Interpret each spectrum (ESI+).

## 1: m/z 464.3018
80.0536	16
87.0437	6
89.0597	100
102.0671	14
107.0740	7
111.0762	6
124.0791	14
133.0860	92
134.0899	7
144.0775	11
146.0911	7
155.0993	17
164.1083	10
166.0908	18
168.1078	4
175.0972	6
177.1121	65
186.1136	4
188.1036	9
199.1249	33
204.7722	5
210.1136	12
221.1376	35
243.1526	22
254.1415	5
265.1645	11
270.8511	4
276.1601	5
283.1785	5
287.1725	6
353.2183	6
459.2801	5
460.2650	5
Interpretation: Small ions: 89.0597 C4H9O2+, 87.0437 C4H7O2+. Possible markers: 89.0597 (polyethylene glycol unit). Retention 221 s.

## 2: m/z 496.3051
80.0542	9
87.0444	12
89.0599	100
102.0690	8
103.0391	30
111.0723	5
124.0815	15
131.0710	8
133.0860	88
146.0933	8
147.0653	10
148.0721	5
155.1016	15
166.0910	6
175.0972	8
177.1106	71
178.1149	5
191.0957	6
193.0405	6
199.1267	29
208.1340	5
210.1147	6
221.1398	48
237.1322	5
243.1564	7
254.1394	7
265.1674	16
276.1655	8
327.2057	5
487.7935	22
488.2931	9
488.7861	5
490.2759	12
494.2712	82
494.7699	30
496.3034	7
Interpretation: Small ions: 147.0653 C6H11O4+, 131.0710 C6H11O3+, 103.0391 C4H7O3+, 89.0599 C4H9O2+, 87.0444 C4H7O2+. Possible markers: 89.0599 (polyethylene glycol unit). Retention 204 s.

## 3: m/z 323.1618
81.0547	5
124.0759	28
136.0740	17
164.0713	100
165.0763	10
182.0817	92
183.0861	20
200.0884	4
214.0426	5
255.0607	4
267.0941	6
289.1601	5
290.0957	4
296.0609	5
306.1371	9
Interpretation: Small ions: 124.0759 C7H10NO+. Ranked ion formulas (unconfirmed): C16H23N2O5+ (score 0.30, explains 42%). Retention 167 s.

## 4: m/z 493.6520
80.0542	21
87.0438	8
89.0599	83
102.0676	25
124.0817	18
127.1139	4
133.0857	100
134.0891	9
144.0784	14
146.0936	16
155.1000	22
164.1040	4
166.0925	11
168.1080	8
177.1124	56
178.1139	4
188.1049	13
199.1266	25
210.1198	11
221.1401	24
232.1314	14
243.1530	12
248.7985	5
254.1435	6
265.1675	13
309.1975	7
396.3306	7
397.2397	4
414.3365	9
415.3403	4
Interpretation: Small ions: 89.0599 C4H9O2+, 87.0438 C4H7O2+. Possible markers: 89.0599 (polyethylene glycol unit). Retention 224 s.

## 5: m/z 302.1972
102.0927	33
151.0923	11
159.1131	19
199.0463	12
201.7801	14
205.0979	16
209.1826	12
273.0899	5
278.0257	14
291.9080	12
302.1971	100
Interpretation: Ion formula C15H28NO5+; adduct and structure open. A better scan would help confirm this. Retention 90 s.

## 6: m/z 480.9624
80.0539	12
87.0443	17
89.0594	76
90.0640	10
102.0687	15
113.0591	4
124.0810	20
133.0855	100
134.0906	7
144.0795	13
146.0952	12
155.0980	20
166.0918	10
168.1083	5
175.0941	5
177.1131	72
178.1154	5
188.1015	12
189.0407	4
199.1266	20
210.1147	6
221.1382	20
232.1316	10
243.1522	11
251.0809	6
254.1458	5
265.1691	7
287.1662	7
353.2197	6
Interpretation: Small ions: 89.0594 C4H9O2+, 87.0443 C4H7O2+. Possible markers: 89.0594 (polyethylene glycol unit). Retention 223 s.

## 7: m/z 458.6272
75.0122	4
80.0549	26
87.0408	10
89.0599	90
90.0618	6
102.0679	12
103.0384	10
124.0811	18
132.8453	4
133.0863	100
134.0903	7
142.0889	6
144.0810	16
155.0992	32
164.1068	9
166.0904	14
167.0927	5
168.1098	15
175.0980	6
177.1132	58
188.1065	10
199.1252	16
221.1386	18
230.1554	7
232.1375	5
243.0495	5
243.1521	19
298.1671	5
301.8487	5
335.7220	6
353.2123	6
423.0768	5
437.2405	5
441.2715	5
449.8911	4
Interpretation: Small ions: 144.0810 C10H10N+, 89.0599 C4H9O2+. Possible markers: 89.0599 (polyethylene glycol unit). Retention 221 s.

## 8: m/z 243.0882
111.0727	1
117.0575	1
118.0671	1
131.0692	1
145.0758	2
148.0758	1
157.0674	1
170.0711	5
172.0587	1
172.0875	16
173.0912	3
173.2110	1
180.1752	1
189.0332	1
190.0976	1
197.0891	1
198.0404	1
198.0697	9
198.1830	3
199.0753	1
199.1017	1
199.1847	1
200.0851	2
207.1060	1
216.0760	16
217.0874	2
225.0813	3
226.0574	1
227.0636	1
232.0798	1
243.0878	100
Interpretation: Likely lumichrome, Cc1cc2nc3[nH]c(=O)[nH]c(=O)c3nc2cc1C (C12H10N4O2, [M+H]+). Retention 185 s.

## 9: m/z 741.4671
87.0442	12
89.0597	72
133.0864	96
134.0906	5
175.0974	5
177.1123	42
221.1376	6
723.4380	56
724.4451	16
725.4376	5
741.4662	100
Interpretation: Small ions: 89.0597 C4H9O2+, 87.0442 C4H7O2+. Possible markers: 89.0597 (polyethylene glycol unit). Retention 187 s.

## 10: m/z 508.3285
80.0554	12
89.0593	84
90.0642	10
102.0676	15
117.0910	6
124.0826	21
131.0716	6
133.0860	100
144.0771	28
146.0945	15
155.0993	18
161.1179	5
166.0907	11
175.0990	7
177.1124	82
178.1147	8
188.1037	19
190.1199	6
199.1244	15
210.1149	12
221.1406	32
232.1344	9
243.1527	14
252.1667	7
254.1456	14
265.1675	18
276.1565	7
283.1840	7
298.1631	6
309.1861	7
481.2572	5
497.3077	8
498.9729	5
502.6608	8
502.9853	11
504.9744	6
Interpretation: Ion formula probably C28H46NO7+. A better scan would help confirm this. Retention 225 s.
Fragment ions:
- 265.1675: C15H23NO3+•
- 232.1344: C14H18NO2+
- 161.1179: C8H17O3+
- 117.0910: C6H13O2+

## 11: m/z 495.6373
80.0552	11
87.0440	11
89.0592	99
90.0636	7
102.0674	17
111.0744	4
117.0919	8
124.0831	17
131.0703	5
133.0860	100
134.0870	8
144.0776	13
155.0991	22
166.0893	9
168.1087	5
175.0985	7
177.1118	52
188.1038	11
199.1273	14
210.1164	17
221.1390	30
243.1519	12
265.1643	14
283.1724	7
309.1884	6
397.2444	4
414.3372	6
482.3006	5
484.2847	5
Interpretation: Small ions: 131.0703 C6H11O3+, 87.0440 C4H7O2+. Retention 224 s.

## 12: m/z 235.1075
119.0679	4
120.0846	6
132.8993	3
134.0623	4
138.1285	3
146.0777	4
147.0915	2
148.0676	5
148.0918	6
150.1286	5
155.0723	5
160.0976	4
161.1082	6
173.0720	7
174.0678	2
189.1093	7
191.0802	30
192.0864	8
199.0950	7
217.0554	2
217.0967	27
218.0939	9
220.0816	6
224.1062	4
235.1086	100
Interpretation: Ion formula C12H15N2O3+; adduct and structure open. A better scan would help confirm this. Retention 168 s.

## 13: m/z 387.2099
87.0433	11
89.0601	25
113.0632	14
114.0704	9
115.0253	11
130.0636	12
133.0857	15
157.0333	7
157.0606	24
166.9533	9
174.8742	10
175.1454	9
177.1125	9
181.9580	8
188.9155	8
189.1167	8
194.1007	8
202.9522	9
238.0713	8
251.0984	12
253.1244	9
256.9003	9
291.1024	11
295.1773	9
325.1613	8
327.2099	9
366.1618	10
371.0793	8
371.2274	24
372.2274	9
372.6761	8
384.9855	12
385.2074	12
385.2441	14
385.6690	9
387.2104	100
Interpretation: Small ions: 157.0606 C6H9N2O3+, 89.0601 C4H9O2+. Possible markers: 89.0601 (polyethylene glycol unit). Retention 146 s.

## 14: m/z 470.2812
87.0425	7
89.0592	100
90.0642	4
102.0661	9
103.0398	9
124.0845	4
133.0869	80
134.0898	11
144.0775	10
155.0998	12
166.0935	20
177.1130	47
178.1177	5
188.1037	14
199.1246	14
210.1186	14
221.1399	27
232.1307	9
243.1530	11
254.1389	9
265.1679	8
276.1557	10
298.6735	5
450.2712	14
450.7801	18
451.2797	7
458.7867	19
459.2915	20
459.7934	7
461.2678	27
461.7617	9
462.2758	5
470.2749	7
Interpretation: Small ions: 103.0398 C4H7O3+, 102.0661 C3H8N3O+. Retention 201 s.

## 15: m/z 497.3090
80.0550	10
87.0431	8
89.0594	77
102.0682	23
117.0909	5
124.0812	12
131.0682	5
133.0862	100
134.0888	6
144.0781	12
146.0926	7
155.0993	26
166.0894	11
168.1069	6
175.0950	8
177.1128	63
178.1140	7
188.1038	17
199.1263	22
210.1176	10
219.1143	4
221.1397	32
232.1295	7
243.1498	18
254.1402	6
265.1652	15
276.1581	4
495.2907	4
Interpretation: Small ions: 146.0926 C5H12N3O2+, 117.0909 C6H13O2+, 89.0594 C4H9O2+. Possible markers: 89.0594 (polyethylene glycol unit). Retention 225 s.

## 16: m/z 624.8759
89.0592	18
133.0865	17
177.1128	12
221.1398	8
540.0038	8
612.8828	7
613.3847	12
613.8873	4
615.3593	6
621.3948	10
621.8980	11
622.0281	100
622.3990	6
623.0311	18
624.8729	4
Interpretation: Small ions: 89.0592 C4H9O2+. Possible markers: 89.0592 (polyethylene glycol unit). Retention 216 s.

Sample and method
Species: Homo sapiens
Mass spectrometer: maXis impact HD
Run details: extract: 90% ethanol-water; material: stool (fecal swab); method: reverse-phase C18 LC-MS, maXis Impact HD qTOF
Title: American Gut Phase 1 - Metabolomics
Tags: human, stool, fecal, metabolome
